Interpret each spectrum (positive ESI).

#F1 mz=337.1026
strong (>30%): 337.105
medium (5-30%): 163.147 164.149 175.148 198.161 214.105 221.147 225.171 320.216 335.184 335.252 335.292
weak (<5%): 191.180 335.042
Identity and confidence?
Tentative composition C18H18NaO5+. A better scan would help confirm this. Eluted at 8.3 min.

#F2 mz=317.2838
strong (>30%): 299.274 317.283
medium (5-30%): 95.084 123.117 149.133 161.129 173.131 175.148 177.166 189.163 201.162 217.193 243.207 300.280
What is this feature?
Tentative composition C22H37O+. Estimated probability 0.73. Eluted at 8.3 min.
Peak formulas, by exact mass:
  95.084 C7H11+
  123.117 C9H15+
  149.133 C11H17+
  173.131 C13H17+
  175.148 C13H19+
  189.163 C14H21+
  201.162 C15H21+
  299.274 C22H35+
  317.283 C22H37O+ precursor
Ranked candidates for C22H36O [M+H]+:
  0.30 docosa-7,10,13,16-tetraen-2-one, CCCCCC=CCC=CCC=CCC=CCCCCC(C)=O
  0.70 not listed

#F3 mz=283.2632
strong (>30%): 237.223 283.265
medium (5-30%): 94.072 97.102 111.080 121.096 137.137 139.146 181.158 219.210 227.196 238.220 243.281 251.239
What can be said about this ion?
Composition C18H35O2+; not identified further. Eluted at 8.4 min.

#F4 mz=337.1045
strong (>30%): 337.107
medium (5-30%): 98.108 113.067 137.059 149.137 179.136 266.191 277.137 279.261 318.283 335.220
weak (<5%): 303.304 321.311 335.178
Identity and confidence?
Tentative composition C18H18NaO5+. A better scan would help confirm this. Eluted at 8.4 min.

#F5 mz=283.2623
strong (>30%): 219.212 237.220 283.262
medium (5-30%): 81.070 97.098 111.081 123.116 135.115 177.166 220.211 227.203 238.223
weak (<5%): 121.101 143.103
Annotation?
Likely formula C18H34O2 ([M+H]+, ion C18H35O2+). Estimated probability 0.84. Eluted at 8.4 min.
Peak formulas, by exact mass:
  81.070 C6H9+
  111.081 C7H11O+
  121.101 C9H13+
  123.116 C9H15+
  135.115 C10H15+
  219.212 C16H27+
  237.220 C16H29O+
  283.262 C18H35O2+ precursor

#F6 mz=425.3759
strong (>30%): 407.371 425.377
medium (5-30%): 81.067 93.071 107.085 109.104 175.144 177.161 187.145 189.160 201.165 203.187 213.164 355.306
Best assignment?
Tentative composition C30H49O+. Some main peaks are unassigned, so the spectrum may be mixed. Eluted at 8.4 min.

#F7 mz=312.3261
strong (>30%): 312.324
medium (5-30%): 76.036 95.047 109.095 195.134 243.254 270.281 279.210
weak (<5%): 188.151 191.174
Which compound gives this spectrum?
Tentative composition C20H42NO+. A better scan would help confirm this. Eluted at 8.4 min.

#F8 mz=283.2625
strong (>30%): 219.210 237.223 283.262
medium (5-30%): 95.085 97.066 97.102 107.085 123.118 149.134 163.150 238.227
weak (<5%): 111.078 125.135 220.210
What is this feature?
Likely formula C18H34O2 ([M+H]+, ion C18H35O2+). Estimated probability 0.86. Eluted at 8.4 min.
Peak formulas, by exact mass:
  95.085 C7H11+
  97.066 C6H9O+
  97.102 C7H13+
  107.085 C8H11+
  219.210 C16H27+
  237.223 C16H29O+
  283.262 C18H35O2+ precursor

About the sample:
Organism: Homo sapiens
Acquired on: maXis
Preparation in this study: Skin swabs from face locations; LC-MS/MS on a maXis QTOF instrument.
Material: facial skin swab
Treatment: Colgate facial cleanser
Time: day 14, 88 hours after use
Title: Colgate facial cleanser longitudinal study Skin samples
Tags: Facial cleanser, skin, temporal
Accession: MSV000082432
